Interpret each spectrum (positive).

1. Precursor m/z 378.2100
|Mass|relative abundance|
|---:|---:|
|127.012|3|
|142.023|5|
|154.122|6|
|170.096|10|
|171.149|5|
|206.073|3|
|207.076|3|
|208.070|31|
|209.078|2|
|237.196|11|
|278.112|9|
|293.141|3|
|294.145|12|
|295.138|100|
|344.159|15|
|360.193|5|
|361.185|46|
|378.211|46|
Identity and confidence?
Mass differences fit NH3 to 361.185. By mass alone: 171.149 C9H19N2O+, 170.096 C12H12N+, 154.122 C9H16NO+. Formula candidates: C16H29N5NaO4+ (score 0.25, explains 82%). tR 5.9 min.

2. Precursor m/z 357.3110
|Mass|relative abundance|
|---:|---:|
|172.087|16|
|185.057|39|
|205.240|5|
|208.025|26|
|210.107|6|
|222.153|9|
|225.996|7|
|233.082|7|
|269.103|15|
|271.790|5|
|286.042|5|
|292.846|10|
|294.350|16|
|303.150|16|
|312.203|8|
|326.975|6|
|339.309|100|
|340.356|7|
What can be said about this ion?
Best ion formula, uncertain: C20H41N2O3+. This scan alone may not settle the call. Much of the strong signal is not assigned to this ion. tR 6.8 min.

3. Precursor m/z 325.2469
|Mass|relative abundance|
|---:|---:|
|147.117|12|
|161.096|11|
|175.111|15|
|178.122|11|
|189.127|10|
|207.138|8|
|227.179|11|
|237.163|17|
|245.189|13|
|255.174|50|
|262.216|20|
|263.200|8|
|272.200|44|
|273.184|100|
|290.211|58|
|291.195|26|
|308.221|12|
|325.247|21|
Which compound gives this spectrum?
Mass differences fit NH3 to 308.221, H2O + NH3 to 290.211. Best ion formula, uncertain: C18H33N2O3+. The call may need more than this one scan. tR 4.8 min.

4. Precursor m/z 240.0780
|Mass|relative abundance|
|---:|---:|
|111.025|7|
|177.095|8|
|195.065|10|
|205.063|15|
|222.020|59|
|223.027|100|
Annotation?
Ion formula C12H15ClNO2+; adduct and structure open. This scan alone may not settle the call. Much of the strong signal is not assigned to this ion. tR 4.5 min.

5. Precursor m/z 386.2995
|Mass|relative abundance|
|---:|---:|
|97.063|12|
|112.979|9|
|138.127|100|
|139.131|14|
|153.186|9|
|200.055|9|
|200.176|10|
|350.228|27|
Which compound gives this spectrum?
By mass alone: 138.127 C9H16N+. Formula candidates: C20H40N3O4+ (score 0.14, explains 48%). tR 4.7 min.

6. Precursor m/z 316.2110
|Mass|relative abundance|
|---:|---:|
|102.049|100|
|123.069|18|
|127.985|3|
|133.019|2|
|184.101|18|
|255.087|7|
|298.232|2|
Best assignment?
Best ion formula, uncertain: C16H30NO5+. This scan alone may not settle the call. Much of the strong signal is not assigned to this ion. tR 4.5 min.

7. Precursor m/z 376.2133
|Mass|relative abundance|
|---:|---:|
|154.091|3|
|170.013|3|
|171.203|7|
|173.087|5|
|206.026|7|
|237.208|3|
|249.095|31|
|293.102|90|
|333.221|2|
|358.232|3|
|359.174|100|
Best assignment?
Best ion formula, uncertain: C21H31ClN3O+. This scan alone may not settle the call. tR 5.7 min.

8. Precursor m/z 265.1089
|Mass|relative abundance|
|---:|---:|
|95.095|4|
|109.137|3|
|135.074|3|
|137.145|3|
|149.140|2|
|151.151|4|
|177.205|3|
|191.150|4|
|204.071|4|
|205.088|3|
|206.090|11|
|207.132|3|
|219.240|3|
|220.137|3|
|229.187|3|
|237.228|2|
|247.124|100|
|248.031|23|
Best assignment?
Ion formula C14H18ClN2O+; adduct and structure open. This scan alone may not settle the call. Much of the strong signal is not assigned to this ion. tR 4.8 min.

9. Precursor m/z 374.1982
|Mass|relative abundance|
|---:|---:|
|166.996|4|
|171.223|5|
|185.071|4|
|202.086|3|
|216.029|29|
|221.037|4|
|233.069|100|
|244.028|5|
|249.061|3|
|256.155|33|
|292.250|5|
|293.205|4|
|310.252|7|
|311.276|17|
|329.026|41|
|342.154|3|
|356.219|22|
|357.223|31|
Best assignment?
Best ion formula, uncertain: C21H29ClN3O+. This scan alone may not settle the call. tR 4.6 min.

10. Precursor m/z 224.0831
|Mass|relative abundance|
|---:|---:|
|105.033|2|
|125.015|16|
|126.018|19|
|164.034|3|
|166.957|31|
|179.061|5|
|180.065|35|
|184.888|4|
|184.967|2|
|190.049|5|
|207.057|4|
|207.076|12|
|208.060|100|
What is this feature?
Peaks explained: 179.061 C11H12Cl+, 125.015 C7H6Cl+. Best ion formula, uncertain: C12H15ClNO+. Much of the strong signal is not assigned to this ion. tR 5.6 min.

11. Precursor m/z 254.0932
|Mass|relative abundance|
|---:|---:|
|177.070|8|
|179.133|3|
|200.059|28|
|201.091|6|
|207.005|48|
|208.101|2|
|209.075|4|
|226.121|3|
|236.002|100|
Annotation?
Ion formula C13H17ClNO2+; adduct and structure open. This scan alone may not settle the call. Much of the strong signal is not assigned to this ion. tR 6.1 min.

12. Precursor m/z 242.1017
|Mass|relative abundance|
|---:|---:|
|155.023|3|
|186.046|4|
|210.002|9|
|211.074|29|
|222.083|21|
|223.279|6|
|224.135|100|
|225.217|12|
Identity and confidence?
Best ion formula, uncertain: C11H16NO5+. This scan alone may not settle the call. Much of the strong signal is not assigned to this ion. tR 6.5 min.

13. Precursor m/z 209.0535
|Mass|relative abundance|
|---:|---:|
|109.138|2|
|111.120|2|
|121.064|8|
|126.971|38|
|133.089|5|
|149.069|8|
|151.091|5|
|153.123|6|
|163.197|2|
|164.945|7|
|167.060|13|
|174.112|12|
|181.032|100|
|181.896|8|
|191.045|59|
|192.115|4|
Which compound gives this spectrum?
Mass differences fit H2O to 191.045. tR 6.7 min.

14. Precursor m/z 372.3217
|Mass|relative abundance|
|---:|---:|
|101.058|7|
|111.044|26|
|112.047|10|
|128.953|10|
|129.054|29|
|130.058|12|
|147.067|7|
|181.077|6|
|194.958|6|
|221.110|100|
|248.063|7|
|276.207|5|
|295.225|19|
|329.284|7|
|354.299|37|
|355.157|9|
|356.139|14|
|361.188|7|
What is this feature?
By mass alone: 129.054 C6H9O3+, 111.044 C6H7O2+. tR 5.9 min.

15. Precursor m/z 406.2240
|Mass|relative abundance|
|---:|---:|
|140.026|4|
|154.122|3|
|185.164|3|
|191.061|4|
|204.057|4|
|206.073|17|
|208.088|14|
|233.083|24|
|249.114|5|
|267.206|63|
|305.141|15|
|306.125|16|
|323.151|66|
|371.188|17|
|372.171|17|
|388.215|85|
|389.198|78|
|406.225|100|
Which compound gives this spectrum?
Mass differences fit NH3 to 389.198, H2O to 388.215, H2O + NH3 to 371.188. Peaks explained: 389.198 C22H30ClN2O2+, 388.215 C22H31ClN3O+, 323.151 C17H24ClN2O2+, 267.206 C15H27N2O2+, 233.083 C13H14ClN2+, 206.073 C12H13ClN+. Likely formula C22H32ClN3O2 ([M+H]+, ion C22H33ClN3O2+). tR 5.1 min.

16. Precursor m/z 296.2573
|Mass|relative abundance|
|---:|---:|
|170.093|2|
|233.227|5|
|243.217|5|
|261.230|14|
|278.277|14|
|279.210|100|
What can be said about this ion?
Best ion formula, uncertain: C18H34NO2+. Another ion of the same compound would help confirm this. Much of the strong signal is not assigned to this ion. tR 6.7 min.

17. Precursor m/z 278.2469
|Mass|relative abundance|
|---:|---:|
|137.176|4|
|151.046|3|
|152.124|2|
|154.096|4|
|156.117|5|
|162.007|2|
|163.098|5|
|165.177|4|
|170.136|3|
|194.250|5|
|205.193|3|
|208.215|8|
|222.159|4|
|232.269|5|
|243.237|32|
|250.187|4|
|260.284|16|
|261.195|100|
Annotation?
Ion formula C18H32NO+; adduct and structure open. This scan alone may not settle the call. Much of the strong signal is not assigned to this ion. tR 6.8 min.

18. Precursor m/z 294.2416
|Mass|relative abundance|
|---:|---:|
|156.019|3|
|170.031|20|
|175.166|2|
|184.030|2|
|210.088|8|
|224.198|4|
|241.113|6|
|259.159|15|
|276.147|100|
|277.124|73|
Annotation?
Ion formula C18H32NO2+; adduct and structure open. This scan alone may not settle the call. Much of the strong signal is not assigned to this ion. tR 5.9 min.

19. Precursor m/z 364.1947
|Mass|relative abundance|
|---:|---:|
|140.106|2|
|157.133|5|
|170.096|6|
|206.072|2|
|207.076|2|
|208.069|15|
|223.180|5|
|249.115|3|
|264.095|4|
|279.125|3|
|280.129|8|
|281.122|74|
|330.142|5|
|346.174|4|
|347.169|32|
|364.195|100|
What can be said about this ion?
Mass differences fit NH3 to 347.169. By mass alone: 170.096 C12H12N+, 157.133 C8H17N2O+. Formula candidates: C15H27N5NaO4+ (score 0.36, explains 77%). tR 5.5 min.

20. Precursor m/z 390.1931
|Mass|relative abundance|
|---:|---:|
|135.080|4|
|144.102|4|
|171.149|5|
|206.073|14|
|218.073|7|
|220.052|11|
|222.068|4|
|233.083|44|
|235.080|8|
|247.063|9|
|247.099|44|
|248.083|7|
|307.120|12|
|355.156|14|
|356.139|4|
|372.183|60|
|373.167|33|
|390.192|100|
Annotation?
Mass differences fit NH3 to 373.167, H2O to 372.183, H2O + NH3 to 355.156. Main product ions: 373.167 C21H26ClN2O2+, 372.183 C21H27ClN3O+, 247.099 C14H16ClN2+, 233.083 C13H14ClN2+. Likely formula C21H28ClN3O2 ([M+H]+, ion C21H29ClN3O2+). tR 5.4 min.

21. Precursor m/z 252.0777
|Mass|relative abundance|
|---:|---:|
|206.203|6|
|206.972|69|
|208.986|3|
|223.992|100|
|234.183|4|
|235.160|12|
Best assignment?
Ion formula C13H15ClNO2+; adduct and structure open. This scan alone may not settle the call. Much of the strong signal is not assigned to this ion. tR 5.8 min.

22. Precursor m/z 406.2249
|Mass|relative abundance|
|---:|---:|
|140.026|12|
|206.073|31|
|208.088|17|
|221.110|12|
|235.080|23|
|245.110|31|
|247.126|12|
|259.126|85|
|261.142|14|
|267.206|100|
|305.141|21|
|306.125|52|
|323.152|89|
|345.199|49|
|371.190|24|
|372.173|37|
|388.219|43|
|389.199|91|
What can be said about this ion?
Mass differences fit NH3 to 389.199, H2O + NH3 to 371.190. tR 6.3 min.

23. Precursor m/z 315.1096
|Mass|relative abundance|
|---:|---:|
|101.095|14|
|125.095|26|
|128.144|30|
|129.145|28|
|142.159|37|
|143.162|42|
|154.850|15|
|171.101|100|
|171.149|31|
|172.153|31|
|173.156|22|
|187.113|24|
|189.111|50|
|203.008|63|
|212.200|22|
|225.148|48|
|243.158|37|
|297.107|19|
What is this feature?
By mass alone: 171.149 C9H19N2O+, 128.144 C8H18N+. tR 5.6 min.

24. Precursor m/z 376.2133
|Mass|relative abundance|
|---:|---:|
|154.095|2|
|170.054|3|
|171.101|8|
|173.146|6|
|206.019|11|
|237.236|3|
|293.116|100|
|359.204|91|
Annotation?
Best ion formula, uncertain: C21H31ClN3O+. This scan alone may not settle the call. Much of the strong signal is not assigned to this ion. tR 6.7 min.

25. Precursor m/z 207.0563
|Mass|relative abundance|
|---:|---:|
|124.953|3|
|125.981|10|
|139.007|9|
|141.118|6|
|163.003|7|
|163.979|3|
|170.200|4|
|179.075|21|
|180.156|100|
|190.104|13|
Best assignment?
Ion formula C12H12ClO+; adduct and structure open. This scan alone may not settle the call. Much of the strong signal is not assigned to this ion. tR 5.7 min.

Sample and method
Source: Mus musculus
Instrument: LTQ Orbitrap Velos
Time: 4 days
Strain: C57BL/6J
Method: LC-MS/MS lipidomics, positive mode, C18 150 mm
Extract: MPLEx chloroform/methanol, lipid phase
Material: brain cortex
Treatment: wild-type West Nile virus
Title: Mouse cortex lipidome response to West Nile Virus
Keywords: omics, lipidomics, WNV
Repository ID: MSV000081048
